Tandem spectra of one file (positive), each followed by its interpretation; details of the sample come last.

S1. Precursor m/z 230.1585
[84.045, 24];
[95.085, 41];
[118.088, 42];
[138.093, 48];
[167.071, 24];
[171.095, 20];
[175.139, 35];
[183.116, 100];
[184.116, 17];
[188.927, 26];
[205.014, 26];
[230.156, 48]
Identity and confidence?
Precursor loses C2H6O to 184.116. Low-mass fragments fit 95.085 C7H11+. No confident formula. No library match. Observed at 80 s.

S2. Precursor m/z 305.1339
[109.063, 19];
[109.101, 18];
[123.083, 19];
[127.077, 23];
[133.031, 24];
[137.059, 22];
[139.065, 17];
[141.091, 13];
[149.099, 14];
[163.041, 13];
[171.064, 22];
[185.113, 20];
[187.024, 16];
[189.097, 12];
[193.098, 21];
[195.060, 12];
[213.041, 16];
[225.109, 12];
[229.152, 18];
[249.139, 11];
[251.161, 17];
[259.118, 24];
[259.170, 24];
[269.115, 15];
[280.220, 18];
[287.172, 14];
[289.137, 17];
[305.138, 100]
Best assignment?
Ion formula probably C15H22NaO5+. This ion alone may not settle the call. Observed at 205 s.

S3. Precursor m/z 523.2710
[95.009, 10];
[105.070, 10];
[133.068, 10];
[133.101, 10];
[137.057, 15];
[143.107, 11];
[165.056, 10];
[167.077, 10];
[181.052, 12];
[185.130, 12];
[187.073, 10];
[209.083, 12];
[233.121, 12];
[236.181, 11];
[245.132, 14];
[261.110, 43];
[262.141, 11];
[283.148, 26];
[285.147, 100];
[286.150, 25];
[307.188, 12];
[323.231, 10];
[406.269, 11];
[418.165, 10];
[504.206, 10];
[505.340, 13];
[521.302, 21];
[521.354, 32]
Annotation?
Low-mass fragments fit 133.101 C10H13+, 105.070 C8H9+. No confident formula. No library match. Observed at 247 s.

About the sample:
Species: Homo sapiens
Mass spectrometer: maXis
Preparation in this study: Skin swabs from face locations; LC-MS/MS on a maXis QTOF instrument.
Sample metadata: material: facial skin swab; time: day 1, 8 hours after first use; treatment: Colgate facial cleanser
Study: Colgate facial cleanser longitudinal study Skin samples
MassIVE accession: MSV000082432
